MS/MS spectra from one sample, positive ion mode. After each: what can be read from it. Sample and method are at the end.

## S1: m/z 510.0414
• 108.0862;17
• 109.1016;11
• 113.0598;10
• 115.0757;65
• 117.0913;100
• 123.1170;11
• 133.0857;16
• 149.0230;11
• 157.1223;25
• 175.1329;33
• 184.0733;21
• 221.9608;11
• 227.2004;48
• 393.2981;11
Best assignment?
Fragments with one fitting formula: 123.1170 C9H15+, 117.0913 C6H13O2+, 115.0757 C6H11O2+, 113.0598 C6H9O2+, 109.1016 C8H13+. Formula: undetermined. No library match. RT 2821 s.

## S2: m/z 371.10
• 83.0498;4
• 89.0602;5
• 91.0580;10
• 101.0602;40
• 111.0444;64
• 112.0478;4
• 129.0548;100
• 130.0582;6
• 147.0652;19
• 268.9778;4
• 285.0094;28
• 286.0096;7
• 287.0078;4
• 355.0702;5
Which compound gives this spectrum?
Fragments with one fitting formula: 129.0548 C6H9O3+, 111.0444 C6H7O2+, 101.0602 C5H9O2+. Formula: undetermined. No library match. RT 2834 s.

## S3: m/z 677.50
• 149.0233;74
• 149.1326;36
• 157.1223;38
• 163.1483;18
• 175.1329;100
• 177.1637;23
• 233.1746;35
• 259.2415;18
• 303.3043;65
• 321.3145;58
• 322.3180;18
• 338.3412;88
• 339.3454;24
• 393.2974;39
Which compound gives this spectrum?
Fragments with one fitting formula: 163.1483 C12H19+, 149.1326 C11H17+. Formula: undetermined. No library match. RT 2821 s.

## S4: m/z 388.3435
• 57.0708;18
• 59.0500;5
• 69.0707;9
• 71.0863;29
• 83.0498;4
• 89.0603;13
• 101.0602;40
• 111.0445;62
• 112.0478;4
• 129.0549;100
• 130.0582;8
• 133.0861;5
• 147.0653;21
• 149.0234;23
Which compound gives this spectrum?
Fragments with one fitting formula: 129.0549 C6H9O3+, 111.0445 C6H7O2+, 101.0602 C5H9O2+, 89.0603 C4H9O2+, 71.0863 C5H11+, 69.0707 C5H9+. Formula: undetermined. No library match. RT 2834 s.

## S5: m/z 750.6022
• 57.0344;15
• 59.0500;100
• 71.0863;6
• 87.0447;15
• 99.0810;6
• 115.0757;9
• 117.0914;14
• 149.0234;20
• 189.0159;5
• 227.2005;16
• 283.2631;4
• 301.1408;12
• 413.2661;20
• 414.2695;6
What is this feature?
Fragments with one fitting formula: 117.0914 C6H13O2+, 115.0757 C6H11O2+, 99.0810 C6H11O+, 87.0447 C4H7O2+, 71.0863 C5H11+, 59.0500 C3H7O+. Formula: undetermined. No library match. RT 2824 s.

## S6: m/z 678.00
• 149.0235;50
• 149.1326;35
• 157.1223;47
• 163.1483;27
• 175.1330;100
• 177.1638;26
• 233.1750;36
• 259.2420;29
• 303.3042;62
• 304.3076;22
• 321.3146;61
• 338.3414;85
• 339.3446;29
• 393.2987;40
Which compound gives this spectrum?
Fragments with one fitting formula: 163.1483 C12H19+, 149.1326 C11H17+. Formula: undetermined. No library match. RT 2825 s.

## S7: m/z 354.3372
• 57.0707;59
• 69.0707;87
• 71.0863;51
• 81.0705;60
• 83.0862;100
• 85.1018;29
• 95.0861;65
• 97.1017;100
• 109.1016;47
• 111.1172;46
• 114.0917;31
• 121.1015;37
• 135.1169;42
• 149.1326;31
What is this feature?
Fragments with one fitting formula: 149.1326 C11H17+, 135.1169 C10H15+, 121.1015 C9H13+, 114.0917 C6H12NO+, 111.1172 C8H15+, 109.1016 C8H13+, 97.1017 C7H13+, 95.0861 C7H11+, 85.1018 C6H13+, 83.0862 C6H11+, 81.0705 C6H9+, 71.0863 C5H11+, 69.0707 C5H9+. Formula: undetermined. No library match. RT 2827 s.

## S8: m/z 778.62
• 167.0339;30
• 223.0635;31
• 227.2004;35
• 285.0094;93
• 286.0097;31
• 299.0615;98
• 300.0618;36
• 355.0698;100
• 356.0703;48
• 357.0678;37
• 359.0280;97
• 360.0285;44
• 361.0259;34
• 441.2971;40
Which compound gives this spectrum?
Likely siloxane background ion. RT 2822 s.

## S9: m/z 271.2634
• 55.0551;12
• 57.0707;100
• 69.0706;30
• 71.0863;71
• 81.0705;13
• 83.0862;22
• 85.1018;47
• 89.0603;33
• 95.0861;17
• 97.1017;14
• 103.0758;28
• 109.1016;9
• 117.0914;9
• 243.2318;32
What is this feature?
Fragments with one fitting formula: 117.0914 C6H13O2+, 103.0758 C5H11O2+, 97.1017 C7H13+, 89.0603 C4H9O2+, 85.1018 C6H13+, 83.0862 C6H11+, 71.0863 C5H11+, 69.0706 C5H9+. Often a marker: 89.0603 (polyethylene glycol unit); isomers are possible. Formula: undetermined. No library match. RT 2831 s.

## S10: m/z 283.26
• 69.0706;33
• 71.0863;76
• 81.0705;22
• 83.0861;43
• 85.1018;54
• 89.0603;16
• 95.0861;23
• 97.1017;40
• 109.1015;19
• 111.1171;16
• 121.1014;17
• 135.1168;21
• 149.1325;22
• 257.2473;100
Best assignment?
Fragments with one fitting formula: 83.0861 C6H11+, 81.0705 C6H9+, 71.0863 C5H11+, 69.0706 C5H9+. Formula: undetermined. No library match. RT 2826 s.

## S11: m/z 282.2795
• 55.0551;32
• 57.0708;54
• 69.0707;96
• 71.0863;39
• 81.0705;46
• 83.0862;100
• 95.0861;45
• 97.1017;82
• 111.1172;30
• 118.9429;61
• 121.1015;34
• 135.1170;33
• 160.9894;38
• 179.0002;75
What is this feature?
Fragments with one fitting formula: 111.1172 C8H15+, 97.1017 C7H13+, 95.0861 C7H11+, 83.0862 C6H11+, 81.0705 C6H9+, 71.0863 C5H11+, 69.0707 C5H9+. Formula: undetermined. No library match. RT 2830 s.

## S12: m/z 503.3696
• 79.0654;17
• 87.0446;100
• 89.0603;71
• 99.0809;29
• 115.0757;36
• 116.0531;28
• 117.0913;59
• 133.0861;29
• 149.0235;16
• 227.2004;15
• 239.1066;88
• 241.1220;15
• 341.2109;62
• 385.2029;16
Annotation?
Fragments with one fitting formula: 117.0913 C6H13O2+, 115.0757 C6H11O2+, 99.0809 C6H11O+, 89.0603 C4H9O2+, 87.0446 C4H7O2+. Often a marker: 89.0603 (polyethylene glycol unit); isomers are possible. Formula: undetermined. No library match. RT 2820 s.

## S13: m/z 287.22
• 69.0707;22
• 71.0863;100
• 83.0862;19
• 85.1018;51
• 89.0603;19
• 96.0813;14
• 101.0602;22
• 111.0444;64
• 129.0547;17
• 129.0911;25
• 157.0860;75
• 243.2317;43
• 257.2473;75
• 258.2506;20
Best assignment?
Fragments with one fitting formula: 129.0911 C7H13O2+, 96.0813 C6H10N+, 85.1018 C6H13+, 83.0862 C6H11+, 71.0863 C5H11+, 69.0707 C5H9+. Formula: undetermined. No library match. RT 2823 s.

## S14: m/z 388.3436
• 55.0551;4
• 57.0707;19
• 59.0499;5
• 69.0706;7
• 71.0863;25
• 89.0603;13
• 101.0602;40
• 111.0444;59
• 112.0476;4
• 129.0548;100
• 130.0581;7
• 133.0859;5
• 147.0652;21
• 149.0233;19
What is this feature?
Fragments with one fitting formula: 129.0548 C6H9O3+, 111.0444 C6H7O2+, 101.0602 C5H9O2+, 89.0603 C4H9O2+, 71.0863 C5H11+, 69.0706 C5H9+, 57.0707 C4H9+. Formula: undetermined. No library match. RT 2823 s.

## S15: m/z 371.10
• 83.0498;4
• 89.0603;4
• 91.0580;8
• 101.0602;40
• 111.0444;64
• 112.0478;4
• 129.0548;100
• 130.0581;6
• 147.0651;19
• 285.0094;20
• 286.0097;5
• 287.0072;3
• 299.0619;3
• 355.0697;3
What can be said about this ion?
Fragments with one fitting formula: 129.0548 C6H9O3+, 111.0444 C6H7O2+, 101.0602 C5H9O2+. Formula: undetermined. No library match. RT 2822 s.

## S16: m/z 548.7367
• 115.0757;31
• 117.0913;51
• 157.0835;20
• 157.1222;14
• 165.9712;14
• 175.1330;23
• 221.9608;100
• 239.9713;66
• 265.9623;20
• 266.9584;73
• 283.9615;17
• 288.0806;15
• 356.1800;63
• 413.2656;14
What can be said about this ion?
Fragments with one fitting formula: 117.0913 C6H13O2+, 115.0757 C6H11O2+. Formula: undetermined. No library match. RT 2819 s.

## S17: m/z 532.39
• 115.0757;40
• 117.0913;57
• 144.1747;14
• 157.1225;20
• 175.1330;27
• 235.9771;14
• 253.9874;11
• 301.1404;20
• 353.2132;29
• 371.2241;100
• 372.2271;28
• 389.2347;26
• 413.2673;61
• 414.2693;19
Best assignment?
Fragments with one fitting formula: 117.0913 C6H13O2+, 115.0757 C6H11O2+. Formula: undetermined. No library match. RT 2829 s.

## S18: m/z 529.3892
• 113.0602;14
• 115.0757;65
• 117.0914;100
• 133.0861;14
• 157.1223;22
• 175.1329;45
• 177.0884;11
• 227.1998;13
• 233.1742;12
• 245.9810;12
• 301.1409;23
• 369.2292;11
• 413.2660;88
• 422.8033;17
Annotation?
Fragments with one fitting formula: 117.0914 C6H13O2+, 115.0757 C6H11O2+, 113.0602 C6H9O2+. Formula: undetermined. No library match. RT 2828 s.

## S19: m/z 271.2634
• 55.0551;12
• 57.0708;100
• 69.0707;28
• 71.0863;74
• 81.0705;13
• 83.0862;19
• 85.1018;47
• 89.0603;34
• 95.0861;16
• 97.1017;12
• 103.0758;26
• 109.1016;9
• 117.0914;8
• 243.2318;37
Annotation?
Fragments with one fitting formula: 117.0914 C6H13O2+, 103.0758 C5H11O2+, 97.1017 C7H13+, 89.0603 C4H9O2+, 85.1018 C6H13+, 83.0862 C6H11+, 71.0863 C5H11+, 69.0707 C5H9+. Often a marker: 89.0603 (polyethylene glycol unit); isomers are possible. Formula: undetermined. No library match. RT 2820 s.

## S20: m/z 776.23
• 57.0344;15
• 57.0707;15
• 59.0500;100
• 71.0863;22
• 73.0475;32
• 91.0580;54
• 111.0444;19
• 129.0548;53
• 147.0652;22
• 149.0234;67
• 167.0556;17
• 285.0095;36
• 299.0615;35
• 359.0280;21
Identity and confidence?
Likely siloxane background ion. RT 2824 s.

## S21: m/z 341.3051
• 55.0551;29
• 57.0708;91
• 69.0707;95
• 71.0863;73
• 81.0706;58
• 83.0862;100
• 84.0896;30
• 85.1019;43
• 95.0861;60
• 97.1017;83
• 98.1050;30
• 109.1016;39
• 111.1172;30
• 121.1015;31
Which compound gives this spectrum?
Fragments with one fitting formula: 121.1015 C9H13+, 111.1172 C8H15+, 109.1016 C8H13+, 97.1017 C7H13+, 95.0861 C7H11+, 85.1019 C6H13+, 83.0862 C6H11+, 81.0706 C6H9+, 71.0863 C5H11+, 69.0707 C5H9+. Formula: undetermined. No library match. RT 2827 s.

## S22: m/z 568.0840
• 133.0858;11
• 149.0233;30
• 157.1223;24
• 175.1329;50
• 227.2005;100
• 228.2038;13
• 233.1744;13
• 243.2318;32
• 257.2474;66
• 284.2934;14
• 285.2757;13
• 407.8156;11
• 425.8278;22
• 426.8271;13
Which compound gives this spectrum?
Formula: undetermined. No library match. RT 2824 s.

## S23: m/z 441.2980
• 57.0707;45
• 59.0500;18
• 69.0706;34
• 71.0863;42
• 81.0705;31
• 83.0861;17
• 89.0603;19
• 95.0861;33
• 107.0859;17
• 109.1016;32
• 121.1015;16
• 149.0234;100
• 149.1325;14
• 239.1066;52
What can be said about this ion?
Fragments with one fitting formula: 149.1325 C11H17+, 121.1015 C9H13+, 109.1016 C8H13+, 107.0859 C8H11+, 95.0861 C7H11+, 89.0603 C4H9O2+, 83.0861 C6H11+, 81.0705 C6H9+, 71.0863 C5H11+, 69.0706 C5H9+, 59.0500 C3H7O+. Often a marker: 89.0603 (polyethylene glycol unit); isomers are possible. Formula: undetermined. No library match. RT 2820 s.

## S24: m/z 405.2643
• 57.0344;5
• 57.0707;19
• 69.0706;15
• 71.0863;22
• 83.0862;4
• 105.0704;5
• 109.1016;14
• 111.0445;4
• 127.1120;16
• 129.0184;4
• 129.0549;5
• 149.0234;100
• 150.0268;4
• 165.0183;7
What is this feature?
Fragments with one fitting formula: 127.1120 C8H15O+, 109.1016 C8H13+, 71.0863 C5H11+, 69.0706 C5H9+. Formula: undetermined. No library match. RT 2826 s.

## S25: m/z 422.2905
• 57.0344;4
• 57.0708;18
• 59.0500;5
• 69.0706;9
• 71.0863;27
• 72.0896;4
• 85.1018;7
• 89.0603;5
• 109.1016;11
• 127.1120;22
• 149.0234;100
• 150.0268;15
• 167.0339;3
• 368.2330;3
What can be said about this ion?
Fragments with one fitting formula: 127.1120 C8H15O+, 109.1016 C8H13+, 85.1018 C6H13+, 71.0863 C5H11+, 69.0706 C5H9+. Formula: undetermined. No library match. RT 2827 s.

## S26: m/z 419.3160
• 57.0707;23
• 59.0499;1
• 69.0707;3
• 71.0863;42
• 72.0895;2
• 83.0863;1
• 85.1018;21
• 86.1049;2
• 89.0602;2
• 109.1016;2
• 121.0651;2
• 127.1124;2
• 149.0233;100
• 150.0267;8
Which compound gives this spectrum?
Fragments with one fitting formula: 85.1018 C6H13+, 71.0863 C5H11+. Formula: undetermined. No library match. RT 2829 s.

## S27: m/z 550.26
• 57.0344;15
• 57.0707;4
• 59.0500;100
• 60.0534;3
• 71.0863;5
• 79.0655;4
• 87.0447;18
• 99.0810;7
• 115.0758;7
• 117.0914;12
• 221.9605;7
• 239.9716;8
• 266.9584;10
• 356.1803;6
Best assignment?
Fragments with one fitting formula: 117.0914 C6H13O2+, 115.0758 C6H11O2+, 99.0810 C6H11O+, 87.0447 C4H7O2+, 59.0500 C3H7O+. Formula: undetermined. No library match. RT 2827 s.

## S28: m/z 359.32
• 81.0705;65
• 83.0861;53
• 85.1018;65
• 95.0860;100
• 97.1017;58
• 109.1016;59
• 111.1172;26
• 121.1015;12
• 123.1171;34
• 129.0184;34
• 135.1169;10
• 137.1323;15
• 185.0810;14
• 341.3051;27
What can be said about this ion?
Fragments with one fitting formula: 135.1169 C10H15+, 123.1171 C9H15+, 121.1015 C9H13+, 111.1172 C8H15+, 109.1016 C8H13+, 97.1017 C7H13+, 95.0860 C7H11+, 85.1018 C6H13+, 83.0861 C6H11+, 81.0705 C6H9+. Formula: undetermined. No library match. RT 2828 s.

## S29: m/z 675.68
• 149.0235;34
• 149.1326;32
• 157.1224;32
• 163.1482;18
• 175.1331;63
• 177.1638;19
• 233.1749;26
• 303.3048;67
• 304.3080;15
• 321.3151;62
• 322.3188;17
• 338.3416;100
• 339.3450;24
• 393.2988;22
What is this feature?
Possibly a dimer of the ion at 338.3416. Fragments with one fitting formula: 149.1326 C11H17+. Formula: undetermined. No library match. RT 2824 s.

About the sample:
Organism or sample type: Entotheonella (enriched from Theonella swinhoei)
Acquired on: Q Exactive
Title: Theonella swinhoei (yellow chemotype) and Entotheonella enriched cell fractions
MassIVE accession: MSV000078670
